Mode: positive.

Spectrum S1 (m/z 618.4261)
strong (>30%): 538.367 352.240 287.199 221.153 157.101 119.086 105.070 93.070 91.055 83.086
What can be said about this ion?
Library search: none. Ranked ion formulas (unconfirmed): C38H56N3O4+, score 0.34. By mass alone: 119.086 C9H11+, 105.070 C8H9+, 93.070 C7H9+, 91.055 C7H7+, 83.086 C6H11+. Possible markers: 91.055 (benzyl or tropylium). Collision energy 27.5.

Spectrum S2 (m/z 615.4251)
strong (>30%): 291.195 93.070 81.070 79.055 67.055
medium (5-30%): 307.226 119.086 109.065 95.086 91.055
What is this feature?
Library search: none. No formula scored well. By mass alone: 119.086 C9H11+, 109.065 C7H9O+, 95.086 C7H11+, 93.070 C7H9+, 91.055 C7H7+, 81.070 C6H9+, 79.055 C6H7+. Possible markers: 91.055 (benzyl or tropylium). Collision energy 27.5.

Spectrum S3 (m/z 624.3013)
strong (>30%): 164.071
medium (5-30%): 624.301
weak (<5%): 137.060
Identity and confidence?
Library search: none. Ranked ion formulas (unconfirmed): C31H46NO12+, score 0.83. The first would be C31H42O12 as [M+NH4]+. Collision energy 27.5.

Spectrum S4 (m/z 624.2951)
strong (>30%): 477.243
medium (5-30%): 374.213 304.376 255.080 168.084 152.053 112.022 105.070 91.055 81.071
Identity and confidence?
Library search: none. No formula scored well. By mass alone: 105.070 C8H9+, 91.055 C7H7+, 81.071 C6H9+. Possible markers: 91.055 (benzyl or tropylium). Collision energy 27.5.

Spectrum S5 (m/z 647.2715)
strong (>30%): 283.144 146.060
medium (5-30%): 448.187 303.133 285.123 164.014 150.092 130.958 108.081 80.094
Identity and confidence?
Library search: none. No formula scored well. By mass alone: 150.092 C9H12NO+, 146.060 C9H8NO+, 108.081 C7H10N+. Collision energy 27.5.

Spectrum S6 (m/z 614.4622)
strong (>30%): 614.463 [C34H64NO8+ (precursor)] 236.149 [C10H22NO5+] 58.066 [C3H8N+]
medium (5-30%): 474.380 [C26H52NO6+] 376.233 144.102 [C7H14NO2+] 95.086 [C7H11+] 89.060 60.082 [C3H10N+] 59.074
What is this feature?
Tentative composition C34H64NO8+. Collision energy 27.5.

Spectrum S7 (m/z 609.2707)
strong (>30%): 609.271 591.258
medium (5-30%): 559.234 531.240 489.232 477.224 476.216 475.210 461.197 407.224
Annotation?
Tentative composition C35H37N4O6+. Collision energy 27.5.

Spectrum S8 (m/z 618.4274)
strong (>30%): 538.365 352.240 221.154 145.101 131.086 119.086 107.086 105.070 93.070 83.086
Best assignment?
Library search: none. Ranked ion formulas (unconfirmed): C36H61NO5P+, score 0.18. By mass alone: 145.101 C11H13+, 131.086 C10H11+, 119.086 C9H11+, 107.086 C8H11+, 105.070 C8H9+, 93.070 C7H9+, 83.086 C6H11+. Collision energy 27.5.

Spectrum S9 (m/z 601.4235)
strong (>30%): 221.153 165.091 [C10H13O2+] 159.116 [C12H15+] 145.101 [C11H13+] 119.086 [C9H11+] 105.070 [C8H9+] 95.086 [C7H11+] 93.070 [C7H9+] 91.055 [C7H7+] 81.070 [C6H9+]
What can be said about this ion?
The ion is C40H57O4+. Likely class: Prenol lipids. Collision energy 27.5.

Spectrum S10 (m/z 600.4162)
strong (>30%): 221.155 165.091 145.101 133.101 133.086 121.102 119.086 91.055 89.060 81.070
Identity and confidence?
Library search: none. No formula scored well. By mass alone: 165.091 C10H13O2+, 145.101 C11H13+, 133.101 C10H13+, 133.086 C6H13O3+, 121.102 C9H13+, 119.086 C9H11+, 91.055 C7H7+, 89.060 C4H9O2+, 81.070 C6H9+. Possible markers: 133.086 (polyethylene glycol unit), 91.055 (benzyl or tropylium), 89.060 (polyethylene glycol unit). Collision energy 27.5.

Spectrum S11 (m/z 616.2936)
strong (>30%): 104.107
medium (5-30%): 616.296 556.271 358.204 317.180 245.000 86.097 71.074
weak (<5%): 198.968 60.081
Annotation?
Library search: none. No formula scored well. By mass alone: 104.107 C5H14NO+, 86.097 C5H12N+. Possible markers: 104.107 (choline). Collision energy 27.5.

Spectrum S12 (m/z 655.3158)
strong (>30%): 599.251 313.120 [C15H22O5P+] 181.026 [C5H10O5P+] 175.015 [C6H8O4P+] 83.050 [C5H7O+]
medium (5-30%): 655.317 [C33H53O9P2+ (precursor)] 543.189 227.047 [C10H12O4P+] 57.071 [C4H9+] 55.055 [C4H7+]
Which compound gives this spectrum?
Tentative composition C33H53O9P2+. Collision energy 27.5.
Structure candidates for C33H52O9P2 [M+H]+, most likely first: CC(C)(C)c1ccc(OP(=O)(O)OCC2(CO)COP(=O)(Oc3ccc(C(C)(C)C)cc3C(C)(C)C)OC2)c(C(C)(C)C)c1 (in silico), p=13%; not listed, p=87%

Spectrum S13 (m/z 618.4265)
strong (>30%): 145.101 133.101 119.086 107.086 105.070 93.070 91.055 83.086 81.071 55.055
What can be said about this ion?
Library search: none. Ranked ion formulas (unconfirmed): C38H56N3O4+, score 0.35. By mass alone: 145.101 C11H13+, 133.101 C10H13+, 119.086 C9H11+, 107.086 C8H11+, 105.070 C8H9+, 93.070 C7H9+, 91.055 C7H7+, 83.086 C6H11+, 81.071 C6H9+. Possible markers: 91.055 (benzyl or tropylium). Collision energy 27.5.

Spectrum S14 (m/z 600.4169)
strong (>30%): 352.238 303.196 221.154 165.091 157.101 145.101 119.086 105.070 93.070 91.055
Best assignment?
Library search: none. No formula scored well. By mass alone: 157.101 C12H13+, 119.086 C9H11+, 105.070 C8H9+, 93.070 C7H9+, 91.055 C7H7+. Possible markers: 91.055 (benzyl or tropylium). Collision energy 27.5.

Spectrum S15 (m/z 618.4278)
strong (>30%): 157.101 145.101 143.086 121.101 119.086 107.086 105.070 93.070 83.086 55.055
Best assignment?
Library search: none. No formula scored well. By mass alone: 145.101 C11H13+, 143.086 C11H11+, 121.101 C9H13+, 119.086 C9H11+, 107.086 C8H11+, 105.070 C8H9+, 93.070 C7H9+, 83.086 C6H11+. Collision energy 27.5.

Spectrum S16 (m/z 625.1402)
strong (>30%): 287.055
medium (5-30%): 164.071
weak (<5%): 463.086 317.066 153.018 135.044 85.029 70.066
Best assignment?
The ion is C27H29O17+. Collision energy 27.5.

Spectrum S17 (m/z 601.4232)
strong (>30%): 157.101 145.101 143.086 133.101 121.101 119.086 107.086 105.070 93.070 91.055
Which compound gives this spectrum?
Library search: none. No formula scored well. By mass alone: 157.101 C12H13+, 145.101 C11H13+, 143.086 C11H11+, 121.101 C9H13+, 119.086 C9H11+, 107.086 C8H11+, 105.070 C8H9+, 93.070 C7H9+, 91.055 C7H7+. Possible markers: 91.055 (benzyl or tropylium). Collision energy 27.5.

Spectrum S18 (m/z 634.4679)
strong (>30%): 307.227 [C19H31O3+] 275.202 [C18H27O2+] 107.086 [C8H11+] 95.086 [C7H11+] 93.070 [C7H9+] 91.055 [C7H7+] 81.070 [C6H9+] 79.055 [C6H7+] 67.055 [C5H7+]
medium (5-30%): 105.071 [C8H9+]
What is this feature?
Ion C37H64NO7+, likely [M+NH4]+ of C37H60O7; structure open. Collision energy 27.5.

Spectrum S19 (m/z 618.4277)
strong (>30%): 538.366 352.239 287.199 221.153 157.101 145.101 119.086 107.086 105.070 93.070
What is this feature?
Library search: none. No formula scored well. By mass alone: 145.101 C11H13+, 119.086 C9H11+, 107.086 C8H11+, 105.070 C8H9+, 93.070 C7H9+. Collision energy 27.5.

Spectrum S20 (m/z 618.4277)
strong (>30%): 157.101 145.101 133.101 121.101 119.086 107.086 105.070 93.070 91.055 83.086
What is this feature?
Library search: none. No formula scored well. By mass alone: 145.101 C11H13+, 133.101 C10H13+, 121.101 C9H13+, 119.086 C9H11+, 107.086 C8H11+, 105.070 C8H9+, 93.070 C7H9+, 91.055 C7H7+, 83.086 C6H11+. Possible markers: 91.055 (benzyl or tropylium). Collision energy 27.5.

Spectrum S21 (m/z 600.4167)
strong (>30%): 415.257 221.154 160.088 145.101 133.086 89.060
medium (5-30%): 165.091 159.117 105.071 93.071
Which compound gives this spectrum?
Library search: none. No formula scored well. By mass alone: 160.088 C9H10N3+, 159.117 C12H15+, 145.101 C11H13+, 133.086 C6H13O3+, 105.071 C8H9+, 93.071 C7H9+, 89.060 C4H9O2+. Possible markers: 133.086 (polyethylene glycol unit), 89.060 (polyethylene glycol unit). Collision energy 27.5.

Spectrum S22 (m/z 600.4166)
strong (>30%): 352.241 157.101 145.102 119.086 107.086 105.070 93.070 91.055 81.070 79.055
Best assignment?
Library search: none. No formula scored well. By mass alone: 157.101 C12H13+, 145.102 C11H13+, 119.086 C9H11+, 107.086 C8H11+, 105.070 C8H9+, 93.070 C7H9+, 91.055 C7H7+, 81.070 C6H9+. Possible markers: 91.055 (benzyl or tropylium). Collision energy 27.5.

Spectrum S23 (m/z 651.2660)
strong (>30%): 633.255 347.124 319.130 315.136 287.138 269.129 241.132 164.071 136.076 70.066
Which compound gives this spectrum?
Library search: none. No formula scored well. By mass alone: 136.076 C8H10NO+, 70.066 C4H8N+. Possible markers: 136.076 (tyrosine immonium), 70.066 (proline immonium). Collision energy 27.5.

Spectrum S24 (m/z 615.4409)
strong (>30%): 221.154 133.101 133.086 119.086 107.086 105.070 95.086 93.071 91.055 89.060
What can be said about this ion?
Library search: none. No formula scored well. By mass alone: 133.101 C10H13+, 133.086 C6H13O3+, 119.086 C9H11+, 107.086 C8H11+, 105.070 C8H9+, 95.086 C7H11+, 93.071 C7H9+, 91.055 C7H7+, 89.060 C4H9O2+. Possible markers: 133.086 (polyethylene glycol unit), 91.055 (benzyl or tropylium), 89.060 (polyethylene glycol unit). Collision energy 27.5.

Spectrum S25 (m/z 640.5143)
strong (>30%): 507.405 [C31H55O5+] 313.274 [C19H37O3+] 95.086 [C7H11+] 93.070 [C7H9+] 91.055 [C7H7+] 81.071 [C6H9+] 79.055 [C6H7+] 71.086 [C5H11+] 67.055 [C5H7+] 57.071 [C4H9+]
Identity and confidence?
Tentative composition C37H70NO7+. Collision energy 27.5.

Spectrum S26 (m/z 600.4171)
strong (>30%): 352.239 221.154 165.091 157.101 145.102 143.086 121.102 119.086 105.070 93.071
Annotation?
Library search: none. No formula scored well. By mass alone: 145.102 C11H13+, 143.086 C11H11+, 121.102 C9H13+, 119.086 C9H11+, 105.070 C8H9+, 93.071 C7H9+. Collision energy 27.5.

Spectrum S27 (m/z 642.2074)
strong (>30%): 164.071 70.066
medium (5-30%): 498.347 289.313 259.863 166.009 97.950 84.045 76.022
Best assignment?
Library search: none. No formula scored well. By mass alone: 84.045 C4H6NO+, 70.066 C4H8N+. Possible markers: 70.066 (proline immonium). Collision energy 27.5.

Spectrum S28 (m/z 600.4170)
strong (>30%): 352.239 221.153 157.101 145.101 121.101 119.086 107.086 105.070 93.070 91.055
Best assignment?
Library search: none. No formula scored well. By mass alone: 157.101 C12H13+, 145.101 C11H13+, 121.101 C9H13+, 119.086 C9H11+, 107.086 C8H11+, 105.070 C8H9+, 93.070 C7H9+, 91.055 C7H7+. Possible markers: 91.055 (benzyl or tropylium). Collision energy 27.5.

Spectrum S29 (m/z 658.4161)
strong (>30%): 461.326 [C28H45O5+] 307.226 229.144 [C12H21O4+] 109.102 [C8H13+] 93.070 [C7H9+] 81.070 [C6H9+] 79.055 [C6H7+] 67.055 [C5H7+]
medium (5-30%): 95.086 [C7H11+] 91.055 [C7H7+]
Identity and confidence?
Ion C34H60NO11+, likely [M+NH4]+ of C34H56O11; structure open. Collision energy 27.5.

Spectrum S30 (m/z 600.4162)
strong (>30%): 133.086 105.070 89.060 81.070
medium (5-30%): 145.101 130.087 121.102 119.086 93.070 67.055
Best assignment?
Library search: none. No formula scored well. By mass alone: 133.086 C6H13O3+, 130.087 C6H12NO2+, 121.102 C9H13+, 119.086 C9H11+, 105.070 C8H9+, 93.070 C7H9+, 89.060 C4H9O2+, 81.070 C6H9+. Possible markers: 133.086 (polyethylene glycol unit), 89.060 (polyethylene glycol unit). Collision energy 27.5.

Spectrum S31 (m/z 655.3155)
strong (>30%): 599.250 313.119 181.025 175.016 [C6H8O4P+] 83.050 [C5H7O+]
medium (5-30%): 655.312 [C33H53O9P2+ (precursor)] 543.191 [C25H37O9P2+] 227.047 [C10H12O4P+] 57.071 [C4H9+] 55.055 [C4H7+]
Which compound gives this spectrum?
Tentative composition C33H53O9P2+. Collision energy 27.5.
Structure candidates for C33H52O9P2 [M+H]+, most likely first: CC(C)(C)c1ccc(OP(=O)(O)OCC2(CO)COP(=O)(Oc3ccc(C(C)(C)C)cc3C(C)(C)C)OC2)c(C(C)(C)C)c1 (in silico), p=13%; not listed, p=87%

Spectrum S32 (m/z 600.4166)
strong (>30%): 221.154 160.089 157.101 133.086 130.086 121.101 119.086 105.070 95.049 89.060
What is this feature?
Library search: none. No formula scored well. By mass alone: 133.086 C6H13O3+, 130.086 C6H12NO2+, 121.101 C9H13+, 119.086 C9H11+, 105.070 C8H9+, 95.049 C6H7O+, 89.060 C4H9O2+. Possible markers: 133.086 (polyethylene glycol unit), 89.060 (polyethylene glycol unit). Collision energy 27.5.

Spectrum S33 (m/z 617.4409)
strong (>30%): 307.225 121.101 [C9H13+] 119.086 [C9H11+] 105.070 [C8H9+] 95.086 [C7H11+] 93.070 [C7H9+] 91.055 [C7H7+] 81.071 [C6H9+] 79.055 [C6H7+] 67.055 [C5H7+]
What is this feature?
Ion C37H61O7+, likely [M+H]+ of C37H60O7; structure open. Collision energy 27.5.

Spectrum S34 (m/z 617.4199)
strong (>30%): 221.154 [C14H21O2+] 133.101 [C10H13+] 121.102 [C9H13+] 105.071 [C8H9+] 93.071 [C7H9+] 91.055 [C7H7+] 83.086 [C6H11+] 81.071 [C6H9+] 67.055 [C5H7+] 55.055 [C4H7+]
Identity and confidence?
Tentative composition C40H57O5+. Collision energy 27.5.

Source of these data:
Study organism: Marchantia polymorpha
Mass spectrometer: Q Exactive
Study: Reference metabolome of Marchantia polymorpha, several tissues, redundant spectra removed
